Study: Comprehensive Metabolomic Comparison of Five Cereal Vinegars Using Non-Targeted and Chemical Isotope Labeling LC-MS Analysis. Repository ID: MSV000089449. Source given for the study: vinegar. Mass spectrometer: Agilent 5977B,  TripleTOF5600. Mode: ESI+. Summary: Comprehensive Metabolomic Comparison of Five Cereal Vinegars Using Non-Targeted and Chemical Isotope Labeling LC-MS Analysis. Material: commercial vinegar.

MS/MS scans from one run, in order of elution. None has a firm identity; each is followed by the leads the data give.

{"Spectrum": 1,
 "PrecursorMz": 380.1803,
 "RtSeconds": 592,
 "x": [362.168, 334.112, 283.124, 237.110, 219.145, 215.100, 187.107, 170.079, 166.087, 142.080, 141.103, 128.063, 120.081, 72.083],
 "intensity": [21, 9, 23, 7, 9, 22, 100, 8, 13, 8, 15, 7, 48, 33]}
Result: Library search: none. No confident formula. Small ions: 120.081 C8H10N+.

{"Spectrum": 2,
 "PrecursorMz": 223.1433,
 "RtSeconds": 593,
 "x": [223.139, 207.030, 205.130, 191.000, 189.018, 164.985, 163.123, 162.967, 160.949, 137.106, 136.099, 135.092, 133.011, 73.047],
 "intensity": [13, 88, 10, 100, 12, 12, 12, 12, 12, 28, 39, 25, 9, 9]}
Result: Ion formula C12H19N2O2+; adduct and structure open. Some main peaks are unassigned, so the spectrum may be mixed.

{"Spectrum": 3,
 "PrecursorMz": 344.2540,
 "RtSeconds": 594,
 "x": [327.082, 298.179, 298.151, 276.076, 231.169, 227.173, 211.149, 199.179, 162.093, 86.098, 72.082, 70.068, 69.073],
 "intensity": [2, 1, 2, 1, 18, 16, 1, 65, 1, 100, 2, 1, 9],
 "assignment": ["", "", "", "", "", "", "", "C11H23N2O+", "", "C5H12N+", "", "", ""]}
Result: Ion formula probably C17H34N3O4+. This spectrum alone may not be enough to confirm it. Estimated probability 0.81.

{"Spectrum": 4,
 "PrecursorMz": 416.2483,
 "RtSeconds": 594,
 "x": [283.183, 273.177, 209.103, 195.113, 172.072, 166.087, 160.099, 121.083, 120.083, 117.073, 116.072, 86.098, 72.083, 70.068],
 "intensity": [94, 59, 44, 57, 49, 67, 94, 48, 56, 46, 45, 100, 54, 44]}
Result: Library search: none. No confident formula. Small ions: 166.087 C9H12NO2+, 86.098 C5H12N+.

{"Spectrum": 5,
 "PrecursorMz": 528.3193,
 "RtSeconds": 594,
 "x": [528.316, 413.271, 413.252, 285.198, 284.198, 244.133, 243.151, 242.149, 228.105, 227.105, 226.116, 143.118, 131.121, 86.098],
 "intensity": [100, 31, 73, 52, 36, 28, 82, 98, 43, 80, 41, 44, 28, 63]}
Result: Ion C24H43N6O7+, likely [M+H]+ of C24H42N6O7; structure open. The selected precursor is its M+1 isotope peak. Estimated probability 0.86.

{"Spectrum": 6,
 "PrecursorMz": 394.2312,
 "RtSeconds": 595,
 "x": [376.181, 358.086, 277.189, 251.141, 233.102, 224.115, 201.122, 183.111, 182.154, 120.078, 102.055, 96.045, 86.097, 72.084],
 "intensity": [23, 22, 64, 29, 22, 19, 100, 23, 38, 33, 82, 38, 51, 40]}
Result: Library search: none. No confident formula. Small ions: 102.055 C4H8NO2+, 86.097 C5H12N+.

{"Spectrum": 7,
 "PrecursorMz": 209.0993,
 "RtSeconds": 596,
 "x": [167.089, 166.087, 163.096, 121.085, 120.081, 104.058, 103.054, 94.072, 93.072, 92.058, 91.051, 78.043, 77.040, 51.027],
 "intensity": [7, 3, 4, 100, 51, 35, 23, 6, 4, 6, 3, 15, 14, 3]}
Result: Ion formula C11H14NO3+; adduct and structure open. The selected precursor is its M+1 isotope peak.

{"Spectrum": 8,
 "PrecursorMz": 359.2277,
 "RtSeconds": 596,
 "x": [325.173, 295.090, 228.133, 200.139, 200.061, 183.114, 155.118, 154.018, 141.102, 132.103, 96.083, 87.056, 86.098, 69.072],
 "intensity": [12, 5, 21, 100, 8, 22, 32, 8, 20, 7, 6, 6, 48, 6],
 "assignment": ["", "", "C10H18N3O3+", "C9H18N3O2+", "", "C9H15N2O2+", "C8H15N2O+", "", "C7H13N2O+", "", "", "C3H7N2O+", "", ""]}
Result: [M+H]+ of C16H30N4O5; a weak lead is Asn-Leu-Ile, CCC(C)C(NC(=O)C(CC(C)C)NC(=O)C(N)CC(N)=O)C(=O)O or something close to it. Class: Polypeptides. Estimated probability 0.52.

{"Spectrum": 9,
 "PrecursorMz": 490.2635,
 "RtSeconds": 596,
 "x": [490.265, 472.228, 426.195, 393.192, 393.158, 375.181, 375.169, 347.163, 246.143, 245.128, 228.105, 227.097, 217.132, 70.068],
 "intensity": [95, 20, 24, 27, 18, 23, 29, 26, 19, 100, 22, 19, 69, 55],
 "assignment": ["C24H36N5O6+ (precursor)", "", "", "C22H25N4O3+ (C2H11NO3 lost)", "", "", "", "", "", "", "", "", "", ""]}
Result: Ion formula probably C24H36N5O6+. Estimated probability 0.57.

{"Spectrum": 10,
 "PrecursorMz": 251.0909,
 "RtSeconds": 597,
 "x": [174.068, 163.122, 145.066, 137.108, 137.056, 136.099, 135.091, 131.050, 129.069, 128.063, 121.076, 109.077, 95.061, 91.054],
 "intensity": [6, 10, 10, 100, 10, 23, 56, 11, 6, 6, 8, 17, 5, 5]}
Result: Ion formula C13H15O5+; adduct and structure open. Another ion of the same compound would help confirm this.

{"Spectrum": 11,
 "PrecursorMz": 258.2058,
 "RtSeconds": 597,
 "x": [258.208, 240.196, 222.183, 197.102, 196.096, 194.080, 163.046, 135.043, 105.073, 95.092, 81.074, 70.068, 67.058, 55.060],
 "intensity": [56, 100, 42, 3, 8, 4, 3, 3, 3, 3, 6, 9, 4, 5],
 "assignment": ["C14H28NO3+ (precursor)", "C14H26NO2+ (H2O lost)", "", "", "", "", "", "", "", "", "", "", "", ""]}
Result: Ion C14H28NO3+, likely [M+H]+ of C14H27NO3; structure open. This scan alone may not settle the call. Estimated probability 0.84.

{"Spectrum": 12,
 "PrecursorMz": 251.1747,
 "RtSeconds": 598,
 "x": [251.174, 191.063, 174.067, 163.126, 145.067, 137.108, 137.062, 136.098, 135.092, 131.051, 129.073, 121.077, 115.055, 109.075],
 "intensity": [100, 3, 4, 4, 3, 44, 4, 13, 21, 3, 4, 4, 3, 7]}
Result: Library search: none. No confident formula. Small ions: 137.108 C8H13N2+.

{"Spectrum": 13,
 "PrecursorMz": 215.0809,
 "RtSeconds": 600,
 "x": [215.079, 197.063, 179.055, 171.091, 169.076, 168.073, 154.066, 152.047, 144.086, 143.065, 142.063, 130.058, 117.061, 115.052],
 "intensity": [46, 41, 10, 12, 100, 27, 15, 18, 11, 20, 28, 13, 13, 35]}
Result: Ion formula probably C12H11N2O2+. This spectrum alone may not be enough to confirm it. Some main peaks are unassigned, so the spectrum may be mixed.

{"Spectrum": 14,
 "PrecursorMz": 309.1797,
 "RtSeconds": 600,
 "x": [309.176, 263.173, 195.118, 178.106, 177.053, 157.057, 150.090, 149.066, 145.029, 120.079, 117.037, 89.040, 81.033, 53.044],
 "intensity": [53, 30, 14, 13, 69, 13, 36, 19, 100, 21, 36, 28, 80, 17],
 "assignment": ["", "", "C15H15+", "", "C10H9O3+", "", "", "", "C9H5O2+", "", "", "C7H5+", "C5H5O+", ""]}
Result: Ion formula probably C16H25N2O4+. Estimated probability 0.64.

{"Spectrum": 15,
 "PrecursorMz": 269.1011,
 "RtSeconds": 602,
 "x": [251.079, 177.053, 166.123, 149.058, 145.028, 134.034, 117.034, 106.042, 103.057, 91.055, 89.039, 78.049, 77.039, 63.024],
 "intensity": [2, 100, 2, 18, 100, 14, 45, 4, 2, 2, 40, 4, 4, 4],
 "assignment": ["", "", "", "", "C9H5O2+", "", "C8H5O+", "", "", "", "C7H5+", "", "C6H5+", ""]}
Result: Ion formula C13H17O6+; adduct and structure open. Class: Cinnamic acids and derivatives. Estimated probability 1.00.
